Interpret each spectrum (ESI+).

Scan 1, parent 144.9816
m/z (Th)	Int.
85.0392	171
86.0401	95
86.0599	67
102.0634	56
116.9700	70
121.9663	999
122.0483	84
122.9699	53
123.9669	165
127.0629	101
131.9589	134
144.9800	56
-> Likely inorganic or metal-containing ion. Observed at 8.1 min.

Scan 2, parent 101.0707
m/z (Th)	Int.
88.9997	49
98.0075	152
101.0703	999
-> Tentative composition C4H9N2O+. This scan alone may not settle the call. Observed at 8.4 min.

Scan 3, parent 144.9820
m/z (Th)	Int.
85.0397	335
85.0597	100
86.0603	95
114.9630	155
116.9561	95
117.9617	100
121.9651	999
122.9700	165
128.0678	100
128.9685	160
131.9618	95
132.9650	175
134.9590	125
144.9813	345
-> Tentative composition C5H2N2NaS+. This scan alone may not settle the call. Some main peaks are unassigned, so the spectrum may be mixed. Observed at 7.3 min.

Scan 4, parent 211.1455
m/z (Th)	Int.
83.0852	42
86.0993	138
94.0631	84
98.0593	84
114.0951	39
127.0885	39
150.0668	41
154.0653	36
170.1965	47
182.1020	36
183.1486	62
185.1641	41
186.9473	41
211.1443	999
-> The ion is C11H19N2O2+. This scan alone may not settle the call. Observed at 7.7 min.

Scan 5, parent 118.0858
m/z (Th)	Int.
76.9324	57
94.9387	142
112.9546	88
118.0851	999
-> The ion is C5H12NO2+. This scan alone may not settle the call. Observed at 8.3 min.

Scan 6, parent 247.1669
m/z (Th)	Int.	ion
80.9459	45
83.0477	50
124.0869	999	C6H10N3+
135.9650	137
147.9004	37
148.0791	71
148.1098	39
149.0860	108
153.9772	63
176.1409	76
176.9996	74
189.1144	53	C10H13N4+ (loss of C2H6N2)
205.1285	68
247.1707	63
-> The ion is C12H19N6+. This scan alone may not settle the call. Observed at 8.1 min.

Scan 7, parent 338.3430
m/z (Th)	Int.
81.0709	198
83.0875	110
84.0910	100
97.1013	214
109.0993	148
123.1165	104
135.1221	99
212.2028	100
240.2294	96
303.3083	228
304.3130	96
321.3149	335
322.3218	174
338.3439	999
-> Likely the lipid FA 22:1 amide (C22H43NO, [M+H]+). Observed at 7.9 min.

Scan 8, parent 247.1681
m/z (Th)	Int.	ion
120.0786	91
124.0863	999	C6H10N3+
125.0955	106
147.1158	106
148.0771	73
153.9862	50
163.9685	71
189.1174	65
191.1165	82
201.0527	82
206.1660	79
207.1459	47
235.9181	50
247.1645	120	C12H19N6+ precursor
-> The ion is C12H19N6+. This scan alone may not settle the call. Observed at 7.4 min.

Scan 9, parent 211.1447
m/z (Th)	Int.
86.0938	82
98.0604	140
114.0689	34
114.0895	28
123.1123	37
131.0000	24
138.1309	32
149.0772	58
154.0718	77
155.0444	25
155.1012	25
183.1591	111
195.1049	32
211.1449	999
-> [M+H]+ of C11H18N2O2; a weak lead is Cyclo(proline-leucine), CC(C)CC1NC(=O)C2CCCN2C1=O or something close to it. Observed at 6.6 min.

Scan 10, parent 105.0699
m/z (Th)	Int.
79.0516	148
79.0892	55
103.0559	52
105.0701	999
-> Tentative composition C8H9+. Observed at 5.4 min.

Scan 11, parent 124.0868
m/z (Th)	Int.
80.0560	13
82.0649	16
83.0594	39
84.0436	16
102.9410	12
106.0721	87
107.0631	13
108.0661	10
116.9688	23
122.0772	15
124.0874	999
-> The ion is C6H10N3+. This scan alone may not settle the call. Observed at 6.6 min.

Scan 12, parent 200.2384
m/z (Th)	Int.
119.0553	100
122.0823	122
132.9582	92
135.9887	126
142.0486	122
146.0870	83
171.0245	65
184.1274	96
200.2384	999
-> Tentative composition C13H30N+. This scan alone may not settle the call. Observed at 8.9 min.

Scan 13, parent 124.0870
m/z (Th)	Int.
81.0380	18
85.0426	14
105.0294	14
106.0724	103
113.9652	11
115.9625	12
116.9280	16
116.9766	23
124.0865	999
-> The ion is C6H10N3+. This scan alone may not settle the call. Observed at 5.7 min.

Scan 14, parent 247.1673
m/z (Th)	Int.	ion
80.9475	104
107.9697	123
109.0755	39
117.9590	54
120.0808	50	C8H10N+
124.0873	999	C6H10N3+
125.0909	119
136.1015	47
148.0930	52
165.1110	45
187.0709	43
192.1123	52
199.9801	43
206.1393	47	C10H16N5+ (loss of C2H3N)
-> The ion is C12H19N6+. This scan alone may not settle the call. Observed at 8.6 min.

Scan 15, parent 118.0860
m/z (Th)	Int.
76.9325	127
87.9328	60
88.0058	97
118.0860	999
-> Tentative composition C5H12NO2+. Observed at 6.6 min.

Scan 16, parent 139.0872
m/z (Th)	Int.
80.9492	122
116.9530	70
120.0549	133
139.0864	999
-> Tentative composition C7H11N2O+. Observed at 5.5 min.

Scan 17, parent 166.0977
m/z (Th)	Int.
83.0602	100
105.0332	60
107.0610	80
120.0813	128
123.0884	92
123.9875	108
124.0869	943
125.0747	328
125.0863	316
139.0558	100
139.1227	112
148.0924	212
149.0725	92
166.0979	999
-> The ion is C8H12N3O+. This scan alone may not settle the call. Observed at 7.0 min.

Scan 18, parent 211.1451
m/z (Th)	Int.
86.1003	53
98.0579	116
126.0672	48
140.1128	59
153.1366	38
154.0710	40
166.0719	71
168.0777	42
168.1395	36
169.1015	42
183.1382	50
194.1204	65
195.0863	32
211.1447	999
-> The ion is C11H19N2O2+. This scan alone may not settle the call. Observed at 8.2 min.

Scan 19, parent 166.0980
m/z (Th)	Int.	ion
79.0537	192	C6H7+ (loss of C2H5N3O)
102.9687	81
120.0441	78	C7H6NO+ (loss of CH6N2)
120.0826	182
122.0907	107
123.0949	120
124.0868	999	C6H10N3+ (loss of C2H2O)
125.0873	211
136.9585	85
149.1085	101
150.1023	65
153.0547	101
164.0803	59
166.0966	658	C8H12N3O+ precursor
-> Ion C8H12N3O+, likely [M+H]+ of C8H11N3O; structure open. This scan alone may not settle the call. Observed at 5.9 min.
Ranked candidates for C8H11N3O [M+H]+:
- N-(2,5-dimethylpyrimidin-4-yl)acetamide, CC(=O)Nc1nc(C)ncc1C (in silico): 0.07
- CC(=O)Nc1cnc(C)nc1C (in silico): 0.03
- CC(=O)Nc1nc(C)cnc1C (in silico): 0.03
- not listed: 0.87

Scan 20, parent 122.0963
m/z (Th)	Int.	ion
79.0531	42	C6H7+ (loss of C2H5N)
80.0547	45
98.0188	30
98.9452	38
104.9687	29
105.0690	999	C8H9+ (loss of NH3)
106.0723	105
116.9828	29
117.9578	21
122.0954	347	C8H12N+ precursor
-> The ion is C8H12N+. Likely class: Benzene and substituted derivatives. This scan alone may not settle the call. Observed at 5.4 min.

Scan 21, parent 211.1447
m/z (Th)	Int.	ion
86.0976	117	C5H12N+
87.0995	33
98.0422	50
98.0609	80	C5H8NO+
110.1071	36
114.0923	35	C6H12NO+ (loss of C5H7NO)
139.1304	33
154.0744	123
156.0827	35
168.0494	30
168.0659	32
183.1495	53	C10H19N2O+ (loss of CO)
185.1629	47
211.1444	999	C11H19N2O2+ precursor
-> [M+H]+ of C11H18N2O2; a weak lead is Cyclo(proline-leucine), CC(C)CC1NC(=O)C2CCCN2C1=O or something close to it. Likely class: Carboxylic acids and derivatives. Observed at 7.2 min.
Ranked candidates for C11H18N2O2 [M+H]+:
- Cyclo(proline-leucine), CC(C)CC1NC(=O)C2CCCN2C1=O: 0.43
- CCCCC1NC(=O)C2CCCN2C1=O: 0.09
- not listed: 0.48

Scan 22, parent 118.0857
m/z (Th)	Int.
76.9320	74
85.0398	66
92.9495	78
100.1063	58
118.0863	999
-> Tentative composition C5H12NO2+. Observed at 8.8 min.

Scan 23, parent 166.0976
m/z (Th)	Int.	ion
84.9085	86
84.9568	83
102.9703	83
115.9665	61
116.0067	75
120.0820	158
120.9788	75
121.0868	75
124.0874	999	C6H10N3+ (loss of C2H2O)
125.0697	280	C6H9N2O+ (loss of C2H3N)
125.0924	72
149.0680	47
158.9453	101
-> Ion C8H12N3O+, likely [M+H]+ of C8H11N3O; structure open. This scan alone may not settle the call. Observed at 5.4 min.

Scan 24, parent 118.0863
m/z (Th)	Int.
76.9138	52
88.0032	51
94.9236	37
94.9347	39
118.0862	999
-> Tentative composition C5H12NO2+. Observed at 5.6 min.

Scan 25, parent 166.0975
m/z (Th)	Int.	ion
83.0596	67	C4H7N2+ (loss of C4H5NO)
84.9598	76
102.9455	88
109.0743	121	C6H9N2+ (loss of C2H3NO)
120.0791	76
124.0870	999	C6H10N3+ (loss of C2H2O)
124.9356	61
125.0872	124
126.0524	67
139.0870	70	C7H11N2O+ (loss of HCN)
139.1245	61
148.0669	70
150.0489	70
166.0965	472	C8H12N3O+ precursor
-> Ion C8H12N3O+, likely [M+H]+ of C8H11N3O; structure open. This scan alone may not settle the call. Observed at 6.4 min.

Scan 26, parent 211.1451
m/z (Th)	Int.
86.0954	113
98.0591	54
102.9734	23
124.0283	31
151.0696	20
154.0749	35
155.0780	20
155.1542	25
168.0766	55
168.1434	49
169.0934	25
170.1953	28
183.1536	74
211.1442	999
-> [M+H]+ of C11H18N2O2; a weak lead is Cyclo(proline-leucine), CC(C)CC1NC(=O)C2CCCN2C1=O or something close to it. Observed at 6.1 min.

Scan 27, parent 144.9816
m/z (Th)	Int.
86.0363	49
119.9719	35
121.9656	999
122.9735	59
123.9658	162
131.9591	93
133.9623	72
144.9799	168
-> Likely inorganic or metal-containing ion. Observed at 8.6 min.

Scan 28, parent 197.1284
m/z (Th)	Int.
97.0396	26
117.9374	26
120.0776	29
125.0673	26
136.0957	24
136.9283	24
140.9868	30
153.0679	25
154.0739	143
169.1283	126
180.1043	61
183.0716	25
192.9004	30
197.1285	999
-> Tentative composition C10H17N2O2+. Observed at 5.9 min.

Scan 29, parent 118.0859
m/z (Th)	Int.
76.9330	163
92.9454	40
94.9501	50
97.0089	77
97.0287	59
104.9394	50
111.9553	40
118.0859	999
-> Tentative composition C5H12NO2+. Observed at 6.1 min.

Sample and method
Organism: Escherichia coli
Instrument: maXis 4G
Study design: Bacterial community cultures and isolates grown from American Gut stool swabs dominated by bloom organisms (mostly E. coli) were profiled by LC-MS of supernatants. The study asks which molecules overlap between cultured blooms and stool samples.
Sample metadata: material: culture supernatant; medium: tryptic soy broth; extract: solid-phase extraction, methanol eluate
Study: AMG Bloom Attack
